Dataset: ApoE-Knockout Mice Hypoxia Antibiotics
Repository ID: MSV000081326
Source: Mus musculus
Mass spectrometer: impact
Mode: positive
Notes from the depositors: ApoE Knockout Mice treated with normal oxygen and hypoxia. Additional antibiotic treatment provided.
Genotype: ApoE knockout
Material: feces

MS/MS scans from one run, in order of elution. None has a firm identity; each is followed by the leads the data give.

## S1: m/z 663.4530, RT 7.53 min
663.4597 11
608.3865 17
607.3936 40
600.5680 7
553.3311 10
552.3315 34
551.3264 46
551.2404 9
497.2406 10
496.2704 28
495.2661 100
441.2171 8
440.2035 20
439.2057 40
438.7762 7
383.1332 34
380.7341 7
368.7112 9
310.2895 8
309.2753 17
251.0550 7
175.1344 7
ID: The ion is C42H64O4P+. This scan alone may not settle the call.

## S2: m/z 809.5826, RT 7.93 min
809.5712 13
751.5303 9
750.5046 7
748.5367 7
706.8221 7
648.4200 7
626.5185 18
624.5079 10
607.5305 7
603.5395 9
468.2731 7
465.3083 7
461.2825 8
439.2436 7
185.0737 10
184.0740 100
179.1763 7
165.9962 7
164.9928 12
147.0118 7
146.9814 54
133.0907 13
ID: Best ion formula, uncertain: C46H83NO8P+. The selected precursor is its M+1 isotope peak.

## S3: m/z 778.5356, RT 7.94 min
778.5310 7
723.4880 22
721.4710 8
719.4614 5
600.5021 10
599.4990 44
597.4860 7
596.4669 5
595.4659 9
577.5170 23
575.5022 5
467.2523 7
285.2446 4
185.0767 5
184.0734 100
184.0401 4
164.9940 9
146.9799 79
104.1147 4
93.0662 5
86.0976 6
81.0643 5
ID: Best ion formula, uncertain: C42H78NNaO8P+. Class: Glycerophospholipids.
Assigned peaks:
  719.4614 C39H69NaO8P+ loss of C3H9N
  723.4880 C39H73NaO8P+ loss of C3H5N
  778.5310 C42H78NNaO8P+ (precursor)

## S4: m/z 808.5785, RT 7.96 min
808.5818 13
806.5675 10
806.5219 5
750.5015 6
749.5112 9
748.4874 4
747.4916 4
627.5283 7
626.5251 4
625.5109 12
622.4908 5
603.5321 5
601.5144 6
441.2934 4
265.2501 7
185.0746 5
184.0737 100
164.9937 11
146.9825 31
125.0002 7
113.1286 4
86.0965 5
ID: Best ion formula, uncertain: C44H84NNaO8P+. Class: Glycerophospholipids. This scan alone may not settle the call.
Assigned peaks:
  86.0965 C5H12N+
  265.2501 C16H34NaO+
  601.5144 C37H70NaO4+
  622.4908 C35H70NNaO4P+ loss of C9H14O4
  749.5112 C41H75NaO8P+ loss of C3H9N
  750.5015 C40H74NNaO8P+ loss of C4H10
  808.5818 C44H84NNaO8P+ (precursor)
